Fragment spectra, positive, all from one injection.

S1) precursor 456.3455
# above 70% of base peak
415.319 [C27H43O3+]
# 10-30%
69.068, 253.194 [C19H25+], 271.205 [C19H27O+], 283.241 [C21H31+], 397.309 [C27H41O2+], 416.322, 456.346 [C29H46NO3+ (precursor)]
# below 10%
115.072, 379.298 [C27H39O+]
Identity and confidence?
Best ion formula, uncertain: C29H46NO3+. (p = 0.55). Elutes at 522 s.

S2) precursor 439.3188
# above 70% of base peak
81.070 [C6H9+]
# 30-70%
69.070 [C5H9+], 95.085 [C7H11+], 109.101 [C8H13+], 121.101 [C9H13+], 123.116 [C9H15+], 149.132 [C11H17+], 179.070 [C10H11O3+], 181.049, 207.065
Which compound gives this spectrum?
Composition C29H43O3+; not identified further. This scan alone may not settle the call. (p = 0.95). Elutes at 523 s.

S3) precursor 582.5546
# above 70% of base peak
184.169 [C11H22NO+]
# 30-70%
582.555 [C35H72N3O3+ (precursor)]
# below 10%
57.070, 72.081, 127.111 [C8H15O+], 185.172, 311.293, 368.351 [C23H46NO2+], 382.366 [C24H48NO2+], 565.530
Best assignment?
Best ion formula, uncertain: C35H72N3O3+. This scan alone may not settle the call. (p = 0.71). Elutes at 524 s.

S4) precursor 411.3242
# above 70% of base peak
411.324 [C28H43O2+ (precursor)]
# 30-70%
69.070 [C5H9+], 214.107
# 10-30%
57.070 [C4H9+], 83.085 [C6H11+], 109.101 [C8H13+], 182.117, 191.106 [C12H15O2+]
# below 10%
173.096 [C12H13O+], 394.273
What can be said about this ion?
Ion C28H43O2+, likely [M+H]+ of C28H42O2; structure open. This scan alone may not settle the call. (p = 0.83). Elutes at 524 s.
Possible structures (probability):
- CC(C)C(C)C=CC(C)C1CCC2C3=C(CCC21C)C1(C)CCC(O)CC1=CC3=O as [M+H]+: 32%
- Ergosterol peroxide, CC(C)C(C)C=CC(C)C1CCC2C1(C)CCC1C23C=CC2(CC(O)CCC12C)OO3 as [M+H-H2O]+: 4%
- other: 64%

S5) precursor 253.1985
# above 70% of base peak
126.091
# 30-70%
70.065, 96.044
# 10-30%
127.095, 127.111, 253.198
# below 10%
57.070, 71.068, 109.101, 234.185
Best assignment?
Composition C15H26NO2+; not identified further. What was isolated is the M+1 isotope of that ion. (p = 0.98). Elutes at 525 s.

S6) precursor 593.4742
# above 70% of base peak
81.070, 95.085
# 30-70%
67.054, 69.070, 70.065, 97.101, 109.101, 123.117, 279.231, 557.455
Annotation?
Fragments with one fitting formula: 123.117 C9H15+, 109.101 C8H13+, 97.101 C7H13+, 95.085 C7H11+, 81.070 C6H9+, 70.065 C4H8N+, 69.070 C5H9+, 67.054 C5H7+. Formula: undetermined. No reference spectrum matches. Elutes at 525 s.

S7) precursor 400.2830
# above 70% of base peak
156.102 [C8H14NO2+], 200.091, 382.273 [C25H36NO2+], 400.285 [C25H38NO3+ (precursor)]
# 30-70%
145.101 [C11H13+], 187.148 [C14H19+], 201.163 [C15H21+]
# 10-30%
149.132 [C11H17+], 182.117 [C10H16NO2+], 203.179 [C15H23+]
Annotation?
Ion C25H38NO3+, likely [M+H]+ of C25H37NO3; structure open. (p = 0.92). Elutes at 526 s.
Possible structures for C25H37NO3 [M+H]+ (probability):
- CC=C(C)C1C(C)=CC2CCCC(C)C2C1C(=O)C1=C(O)C(C(C)C)N(C)C1=O: 42%
- CC=C(C)C1C(C)=CC2CCCC(C)C2C1C(O)=C1C(=O)NC(C(C)CC)C1=O (in silico): 4%
- other: 54%

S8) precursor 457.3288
# above 70% of base peak
81.070 [C6H9+], 95.085 [C7H11+], 306.278
# 30-70%
109.101 [C8H13+], 123.116 [C9H15+], 135.116 [C10H15+], 149.132 [C11H17+], 163.148 [C12H19+], 411.324 [C28H43O2+], 457.333 [C29H45O4+ (precursor)]
What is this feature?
Ion C29H45O4+, likely [M+H]+ of C29H44O4; structure open. Class: Prenol lipids. (p = 0.79). Elutes at 527 s.

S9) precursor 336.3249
# above 70% of base peak
69.070 [C5H9+], 81.070 [C6H9+], 83.085 [C6H11+], 95.085 [C7H11+], 319.298 [C22H39O+]
# 30-70%
67.054 [C5H7+], 97.101 [C7H13+], 109.101 [C8H13+], 123.116 [C9H15+], 336.325 [C22H42NO+ (precursor)]
Annotation?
Tentatively the lipid FA 22:2 amide (C22H41NO, [M+H]+). (p = 0.92). Elutes at 528 s.

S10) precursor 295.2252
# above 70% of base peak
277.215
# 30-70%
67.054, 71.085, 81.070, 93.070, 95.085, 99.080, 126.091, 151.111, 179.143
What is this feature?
Mass differences fit H2O to 277.215. Fragments with one fitting formula: 151.111 C10H15O+, 99.080 C6H11O+, 95.085 C7H11+, 93.070 C7H9+, 81.070 C6H9+, 71.085 C5H11+, 67.054 C5H7+. Formula: undetermined. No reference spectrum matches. Elutes at 528 s.

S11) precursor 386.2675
# above 70% of base peak
214.107, 386.267 [C24H36NO3+ (precursor)]
# 30-70%
170.117 [C9H16NO2+], 173.132 [C13H17+], 368.257 [C24H34NO2+]
# 10-30%
95.085 [C7H11+], 123.116 [C9H15+], 175.148 [C13H19+], 191.179 [C14H23+], 196.133 [C11H18NO2+]
What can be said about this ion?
Ion C24H36NO3+, likely [M+H]+ of C24H35NO3; structure open. (p = 0.91). Elutes at 529 s.

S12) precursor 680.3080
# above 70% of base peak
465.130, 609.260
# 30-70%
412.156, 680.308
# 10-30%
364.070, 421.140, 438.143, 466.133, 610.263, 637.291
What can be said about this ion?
Formula: undetermined. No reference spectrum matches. Elutes at 531 s.

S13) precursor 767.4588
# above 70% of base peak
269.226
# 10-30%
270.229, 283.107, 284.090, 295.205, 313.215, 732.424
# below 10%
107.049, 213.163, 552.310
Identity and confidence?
Fragments with one fitting formula: 107.049 C7H7O+. Formula: undetermined. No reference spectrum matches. Elutes at 531 s.

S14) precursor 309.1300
# above 70% of base peak
309.130 [C14H22NaO6+ (precursor)]
# below 10%
57.070 [C4H9+], 69.070 [C5H9+], 71.086 [C5H11+], 81.070 [C6H9+], 83.085 [C6H11+], 95.085 [C7H11+], 97.101 [C7H13+], 107.085 [C8H11+], 268.189
Annotation?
Ion C14H22NaO6+, likely [M+Na]+ of C14H22O6; structure open. (p = 0.73). Elutes at 531 s.

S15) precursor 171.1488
# above 70% of base peak
171.149 [C9H19N2O+ (precursor)]
# 30-70%
72.044 [C3H6NO+], 89.071 [C3H9N2O+]
# 10-30%
83.085 [C6H11+]
# below 10%
55.054 [C4H7+], 84.044 [C4H6NO+], 100.112 [C6H14N+], 109.101 [C8H13+], 130.050, 143.085
What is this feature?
[M+H]+ of C9H18N2O; best candidate, uncertain: 3-Cyclohexyl-1,1-dimethylurea, CN(C)C(=O)NC1CCCCC1. (p = 0.63). Elutes at 533 s.
Possible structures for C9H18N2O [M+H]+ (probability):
- 3-Cyclohexyl-1,1-dimethylurea, CN(C)C(=O)NC1CCCCC1: 63%
- other: 37%

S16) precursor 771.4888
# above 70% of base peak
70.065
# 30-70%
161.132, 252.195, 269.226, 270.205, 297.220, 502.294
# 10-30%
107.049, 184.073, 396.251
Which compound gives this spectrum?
Fragments with one fitting formula: 161.132 C12H17+, 107.049 C7H7O+, 70.065 C4H8N+. Formula: undetermined. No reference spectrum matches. Elutes at 534 s.

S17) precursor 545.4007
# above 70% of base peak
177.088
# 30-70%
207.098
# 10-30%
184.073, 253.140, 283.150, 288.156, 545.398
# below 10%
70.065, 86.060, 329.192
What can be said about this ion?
Fragments with one fitting formula: 86.060 C4H8NO+, 70.065 C4H8N+. Formula: undetermined. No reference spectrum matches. Elutes at 535 s.

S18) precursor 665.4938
# above 70% of base peak
665.495 [C37H70NaO8+ (precursor)]
# 10-30%
353.229 [C18H34NaO5+], 409.255 [C21H38NaO6+]
# below 10%
67.054 [C5H7+], 81.070 [C6H9+], 95.085 [C7H11+], 109.101 [C8H13+], 121.101 [C9H13+], 313.273 [C19H37O3+], 337.272 [C21H37O3+]
Annotation?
Best ion formula, uncertain: C37H70NaO8+. Elutes at 536 s.

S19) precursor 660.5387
# above 70% of base peak
313.273 [C19H37O3+]
# 30-70%
229.143 [C12H21O4+], 507.403
# 10-30%
67.054 [C5H7+], 81.070 [C6H9+], 95.085 [C7H11+], 109.101 [C8H13+], 269.174 [C15H25O4+], 277.216 [C18H29O2+], 467.372
Annotation?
Best ion formula, uncertain: C37H74NO8+. Elutes at 536 s.

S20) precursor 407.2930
# above 70% of base peak
407.293 [C28H39O2+ (precursor)]
# 30-70%
69.070 [C5H9+], 189.091 [C12H13O2+]
# 10-30%
83.085 [C6H11+], 154.049, 210.112, 283.168 [C19H23O2+]
# below 10%
57.070 [C4H9+], 161.132 [C12H17+], 281.153 [C19H21O2+]
Identity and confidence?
Ion C28H39O2+, likely [M+H]+ of C28H38O2; structure open. (p = 0.77). Elutes at 537 s.

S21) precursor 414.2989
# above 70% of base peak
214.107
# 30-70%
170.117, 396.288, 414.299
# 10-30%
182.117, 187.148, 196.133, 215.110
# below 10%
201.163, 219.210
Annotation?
Ion C26H40NO3+, likely [M+H]+ of C26H39NO3; structure open. Elutes at 538 s.

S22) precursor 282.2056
# above 70% of base peak
84.081 [C5H10N+], 282.205 [C16H28NO3+ (precursor)]
# 30-70%
70.065 [C4H8N+], 102.091 [C5H12NO+]
# 10-30%
69.070 [C5H9+], 83.085 [C6H11+], 95.085 [C7H11+], 97.101 [C7H13+], 128.070 [C6H10NO2+], 264.195 [C16H26NO2+]
What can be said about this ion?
Tentatively CC=CCCCCC(=O)C(C)C(=O)N1CCCC1CO or a related isomer (C16H27NO3, [M+H]+). Class: Pyrrolidines. (p = 0.67). Elutes at 539 s.
Possible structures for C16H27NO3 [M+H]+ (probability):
- CC=CCCCCC(=O)C(C)C(=O)N1CCCC1CO: 25%
- other: 75%

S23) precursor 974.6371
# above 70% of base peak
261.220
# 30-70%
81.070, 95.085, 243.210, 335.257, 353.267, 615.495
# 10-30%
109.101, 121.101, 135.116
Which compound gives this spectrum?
Fragments with one fitting formula: 135.116 C10H15+, 121.101 C9H13+, 109.101 C8H13+, 95.085 C7H11+, 81.070 C6H9+. Formula: undetermined. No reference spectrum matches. Elutes at 539 s.

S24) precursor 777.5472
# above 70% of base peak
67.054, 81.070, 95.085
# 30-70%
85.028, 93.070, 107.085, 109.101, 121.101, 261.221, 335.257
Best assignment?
Fragments with one fitting formula: 121.101 C9H13+, 109.101 C8H13+, 107.085 C8H11+, 95.085 C7H11+, 93.070 C7H9+, 85.028 C4H5O2+, 81.070 C6H9+, 67.054 C5H7+. Formula: undetermined. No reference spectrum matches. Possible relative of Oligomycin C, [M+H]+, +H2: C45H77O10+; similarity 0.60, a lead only. Elutes at 540 s.

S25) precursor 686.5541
# above 70% of base peak
339.288 [C21H39O3+]
# 30-70%
109.101 [C8H13+], 229.143 [C12H21O4+], 493.388
# 10-30%
67.054 [C5H7+], 69.070 [C5H9+], 81.070 [C6H9+], 83.085 [C6H11+], 95.085 [C7H11+], 533.419
Identity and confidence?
Best ion formula, uncertain: C39H76NO8+. Elutes at 540 s.

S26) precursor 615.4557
# above 70% of base peak
615.456 [C36H64NaO6+ (precursor)]
# 30-70%
337.234 [C18H34NaO4+]
# 10-30%
67.054 [C5H7+], 81.070 [C6H9+], 93.070 [C7H9+], 95.085 [C7H11+], 109.101 [C8H13+], 335.218 [C18H32NaO4+], 335.257 [C21H35O3+]
# below 10%
121.101 [C9H13+]
Identity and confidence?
Best ion formula, uncertain: C36H64NaO6+. This scan alone may not settle the call. (p = 0.73). Elutes at 541 s.

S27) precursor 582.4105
# above 70% of base peak
582.411 [C34H57NNaO5+ (precursor)]
# 30-70%
280.190 [C16H26NO3+]
# 10-30%
156.102 [C8H14NO2+], 184.169 [C11H22NO+], 302.172 [C16H25NNaO3+]
# below 10%
140.107 [C8H14NO+], 178.083, 182.117 [C10H16NO2+], 281.193, 484.338 [C28H47NNaO4+]
What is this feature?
Best ion formula, uncertain: C34H57NNaO5+. Another ion of the same compound would help confirm this. (p = 0.74). Elutes at 542 s.

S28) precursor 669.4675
# above 70% of base peak
669.468 [C39H66NaO7+ (precursor)]
# 30-70%
333.202 [C18H30NaO4+]
# 10-30%
317.208 [C18H30NaO3+]
# below 10%
69.070 [C5H9+], 81.070 [C6H9+], 95.085 [C7H11+], 334.206, 373.234 [C21H34NaO4+], 377.319 [C28H41+], 389.229 [C21H34NaO5+]
Annotation?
Best ion formula, uncertain: C39H66NaO7+. Elutes at 542 s.

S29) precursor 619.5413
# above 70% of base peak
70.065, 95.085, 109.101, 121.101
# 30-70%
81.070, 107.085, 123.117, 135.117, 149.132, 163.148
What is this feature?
Fragments with one fitting formula: 163.148 C12H19+, 149.132 C11H17+, 135.117 C10H15+, 123.117 C9H15+, 121.101 C9H13+, 109.101 C8H13+, 107.085 C8H11+, 95.085 C7H11+, 81.070 C6H9+, 70.065 C4H8N+. Candidate ion formulas, none certain: C38H71N2O4+, score 0.12. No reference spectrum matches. Elutes at 544 s.

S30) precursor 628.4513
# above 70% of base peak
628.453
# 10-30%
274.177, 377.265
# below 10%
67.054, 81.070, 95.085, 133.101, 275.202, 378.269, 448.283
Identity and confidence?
Fragments with one fitting formula: 133.101 C10H13+, 95.085 C7H11+, 81.070 C6H9+, 67.054 C5H7+. Formula: undetermined. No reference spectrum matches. Elutes at 546 s.

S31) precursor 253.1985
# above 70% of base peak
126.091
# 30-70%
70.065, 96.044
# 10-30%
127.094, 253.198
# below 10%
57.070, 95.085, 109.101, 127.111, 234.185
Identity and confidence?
Composition C15H26NO2+; not identified further. What was isolated is the M+1 isotope of that ion. (p = 0.98). Elutes at 546 s.

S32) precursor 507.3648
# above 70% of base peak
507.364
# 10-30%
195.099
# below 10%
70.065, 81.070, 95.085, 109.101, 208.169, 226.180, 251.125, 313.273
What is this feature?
Fragments with one fitting formula: 109.101 C8H13+, 95.085 C7H11+, 81.070 C6H9+, 70.065 C4H8N+. Formula: undetermined. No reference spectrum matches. Elutes at 547 s.

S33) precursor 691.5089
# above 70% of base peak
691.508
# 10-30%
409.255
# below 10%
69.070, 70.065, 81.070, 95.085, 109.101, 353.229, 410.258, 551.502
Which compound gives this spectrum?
Fragments with one fitting formula: 109.101 C8H13+, 95.085 C7H11+, 81.070 C6H9+, 70.065 C4H8N+, 69.070 C5H9+. Formula: undetermined. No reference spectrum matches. Elutes at 548 s.

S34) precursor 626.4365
# above 70% of base peak
626.436 [C36H61NNaO6+ (precursor)]
# 10-30%
272.161 [C15H23NNaO2+]
# below 10%
70.065 [C4H8N+], 216.135 [C12H19NNaO+], 221.114 [C11H18NaO3+], 273.165, 290.171 [C15H25NNaO3+], 337.273 [C21H37O3+], 346.197 [C18H29NNaO4+], 377.265 [C21H38NaO4+]
Annotation?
Best ion formula, uncertain: C36H61NNaO6+. Another ion of the same compound would help confirm this. (p = 0.69). Elutes at 548 s.

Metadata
Source given for the study: Alternaria
MS platform: Q Exactive
Study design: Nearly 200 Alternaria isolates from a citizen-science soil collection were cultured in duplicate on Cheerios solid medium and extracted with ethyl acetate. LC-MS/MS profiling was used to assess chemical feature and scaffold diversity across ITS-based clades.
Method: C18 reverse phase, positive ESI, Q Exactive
Time: 3 weeks
Material: fungal culture extract
Extract: ethyl acetate
Dataset: Chemical and Genetic Fungal Diversity
Keywords: LCMS, ALTERNARIA
